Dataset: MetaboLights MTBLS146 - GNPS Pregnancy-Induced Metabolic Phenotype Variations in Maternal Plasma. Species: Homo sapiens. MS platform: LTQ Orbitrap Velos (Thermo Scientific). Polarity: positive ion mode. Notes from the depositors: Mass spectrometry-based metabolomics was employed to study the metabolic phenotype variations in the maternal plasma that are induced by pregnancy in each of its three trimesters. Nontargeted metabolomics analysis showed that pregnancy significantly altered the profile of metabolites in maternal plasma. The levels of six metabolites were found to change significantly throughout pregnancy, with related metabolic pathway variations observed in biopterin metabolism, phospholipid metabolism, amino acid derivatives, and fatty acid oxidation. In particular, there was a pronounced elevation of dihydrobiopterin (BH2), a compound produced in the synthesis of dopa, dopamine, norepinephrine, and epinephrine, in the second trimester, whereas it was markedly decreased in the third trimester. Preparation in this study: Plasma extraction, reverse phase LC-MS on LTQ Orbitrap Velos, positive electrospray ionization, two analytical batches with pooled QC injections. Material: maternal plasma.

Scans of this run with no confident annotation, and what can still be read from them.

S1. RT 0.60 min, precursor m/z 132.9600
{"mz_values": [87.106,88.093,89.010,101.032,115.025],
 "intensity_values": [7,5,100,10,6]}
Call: Reads as inorganic or metal-containing ion. This scan alone may not settle the call. Estimated probability 0.78.

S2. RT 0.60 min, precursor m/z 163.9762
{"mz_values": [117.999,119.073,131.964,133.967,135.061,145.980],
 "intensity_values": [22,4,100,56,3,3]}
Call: Reads as inorganic or metal-containing ion. This scan alone may not settle the call. Estimated probability 0.74.

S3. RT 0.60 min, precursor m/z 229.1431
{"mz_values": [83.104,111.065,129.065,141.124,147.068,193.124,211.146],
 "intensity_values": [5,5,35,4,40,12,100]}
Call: Ion formula probably C12H21O4+. This scan alone may not settle the call. Much of the strong signal is not assigned to this ion.

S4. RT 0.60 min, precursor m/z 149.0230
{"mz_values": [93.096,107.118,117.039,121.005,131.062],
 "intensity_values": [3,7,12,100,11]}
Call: Ion formula probably C8H5O3+. This scan alone may not settle the call. Much of the strong signal is not assigned to this ion.

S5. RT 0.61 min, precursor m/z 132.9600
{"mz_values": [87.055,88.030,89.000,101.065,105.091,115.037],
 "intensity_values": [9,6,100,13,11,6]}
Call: Reads as inorganic or metal-containing ion. This scan alone may not settle the call. Estimated probability 0.78.

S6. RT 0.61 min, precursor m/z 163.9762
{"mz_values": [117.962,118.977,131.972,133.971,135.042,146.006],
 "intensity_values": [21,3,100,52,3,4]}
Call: Reads as inorganic or metal-containing ion. This scan alone may not settle the call. Estimated probability 0.73.

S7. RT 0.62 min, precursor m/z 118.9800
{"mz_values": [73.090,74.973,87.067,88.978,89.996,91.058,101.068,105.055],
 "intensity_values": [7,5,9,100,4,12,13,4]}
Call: Reads as inorganic or metal-containing ion. This scan alone may not settle the call. Estimated probability 0.78.

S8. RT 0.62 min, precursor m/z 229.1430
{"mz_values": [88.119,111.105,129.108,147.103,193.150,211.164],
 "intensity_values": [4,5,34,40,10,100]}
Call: Ion formula probably C12H21O4+. This scan alone may not settle the call. Much of the strong signal is not assigned to this ion.

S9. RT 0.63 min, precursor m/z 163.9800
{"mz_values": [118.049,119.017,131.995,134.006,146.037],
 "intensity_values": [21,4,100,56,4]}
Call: Reads as inorganic or metal-containing ion. This scan alone may not settle the call. Estimated probability 0.78.

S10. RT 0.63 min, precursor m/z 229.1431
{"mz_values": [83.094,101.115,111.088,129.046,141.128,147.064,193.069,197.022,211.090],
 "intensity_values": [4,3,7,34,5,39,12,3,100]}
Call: Ion formula C12H21O4+; adduct and structure open. This scan alone may not settle the call. Much of the strong signal is not assigned to this ion.

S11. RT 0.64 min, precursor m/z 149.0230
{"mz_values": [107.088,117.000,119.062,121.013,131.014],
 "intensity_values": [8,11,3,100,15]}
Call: Ion formula probably C8H5O3+. This scan alone may not settle the call. Much of the strong signal is not assigned to this ion.

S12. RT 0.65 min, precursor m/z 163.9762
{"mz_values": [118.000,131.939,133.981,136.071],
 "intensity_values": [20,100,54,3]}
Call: Reads as inorganic or metal-containing ion. This scan alone may not settle the call. Estimated probability 0.75.

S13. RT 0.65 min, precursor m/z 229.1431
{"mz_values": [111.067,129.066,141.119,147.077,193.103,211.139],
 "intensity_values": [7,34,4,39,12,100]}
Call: Ion formula probably C12H21O4+. This scan alone may not settle the call. Much of the strong signal is not assigned to this ion.

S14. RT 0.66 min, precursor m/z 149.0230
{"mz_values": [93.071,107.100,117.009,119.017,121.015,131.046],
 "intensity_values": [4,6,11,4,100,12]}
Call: Ion formula probably C8H5O3+. This scan alone may not settle the call. Much of the strong signal is not assigned to this ion.

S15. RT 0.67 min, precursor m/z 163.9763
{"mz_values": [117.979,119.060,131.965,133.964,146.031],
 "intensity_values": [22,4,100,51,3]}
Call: Reads as inorganic or metal-containing ion. This scan alone may not settle the call. Estimated probability 0.75.
